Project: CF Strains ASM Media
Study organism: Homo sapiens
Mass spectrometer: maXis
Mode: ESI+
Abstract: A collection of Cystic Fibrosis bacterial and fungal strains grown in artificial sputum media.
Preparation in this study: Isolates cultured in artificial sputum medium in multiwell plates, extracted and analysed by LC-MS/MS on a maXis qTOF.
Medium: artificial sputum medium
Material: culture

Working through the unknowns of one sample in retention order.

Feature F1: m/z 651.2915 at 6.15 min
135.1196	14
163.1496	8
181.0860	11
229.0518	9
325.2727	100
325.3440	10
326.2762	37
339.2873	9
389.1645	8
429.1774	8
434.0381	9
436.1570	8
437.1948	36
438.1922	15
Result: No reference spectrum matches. No formula scored well. Fragments with one fitting formula: 163.1496 C12H19+.

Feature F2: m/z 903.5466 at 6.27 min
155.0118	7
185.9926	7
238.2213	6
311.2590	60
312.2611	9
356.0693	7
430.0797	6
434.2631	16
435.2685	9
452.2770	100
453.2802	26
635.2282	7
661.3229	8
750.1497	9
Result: Best ion formula, uncertain: C42H85N2O14P2+. A better scan would help confirm this. Estimated probability 0.80.
Annotated peaks: 661.3229 C27H55N2O12P2+

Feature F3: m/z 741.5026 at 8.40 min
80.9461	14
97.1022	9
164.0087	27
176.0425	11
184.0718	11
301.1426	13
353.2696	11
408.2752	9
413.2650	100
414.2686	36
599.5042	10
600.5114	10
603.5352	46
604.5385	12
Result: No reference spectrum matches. No formula scored well. Fragments with one fitting formula: 97.1022 C7H13+.

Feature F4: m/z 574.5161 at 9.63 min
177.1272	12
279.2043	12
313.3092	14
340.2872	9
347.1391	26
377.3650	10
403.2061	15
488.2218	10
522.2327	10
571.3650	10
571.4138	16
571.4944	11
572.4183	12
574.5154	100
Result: Best ion formula, uncertain: C35H69NNaO3+. Another ion of the same compound would help confirm this.

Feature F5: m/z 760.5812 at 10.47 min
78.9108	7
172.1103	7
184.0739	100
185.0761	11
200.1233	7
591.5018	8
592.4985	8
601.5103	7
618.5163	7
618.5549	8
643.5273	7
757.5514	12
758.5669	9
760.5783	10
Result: Likely the lipid PC 34:1 (C42H82NO8P, [M+H]+). Estimated probability 0.74.
Annotated peaks: 184.0739 C5H15NO4P+; 618.5549 C36H77NO4P+; 643.5273 C41H71O5+; 760.5783 C42H83NO8P+ precursor

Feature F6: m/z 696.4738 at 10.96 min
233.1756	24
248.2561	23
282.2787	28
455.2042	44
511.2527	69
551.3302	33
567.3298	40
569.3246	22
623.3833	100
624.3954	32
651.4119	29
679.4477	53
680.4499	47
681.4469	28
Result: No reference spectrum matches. No formula scored well. Losses from the precursor: NH3 to 679.4477, C2H7N to 651.4119.

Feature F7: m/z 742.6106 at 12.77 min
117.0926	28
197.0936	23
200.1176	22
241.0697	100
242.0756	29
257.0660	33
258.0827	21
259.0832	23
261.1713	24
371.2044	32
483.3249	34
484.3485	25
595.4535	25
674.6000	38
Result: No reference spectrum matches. No formula scored well.
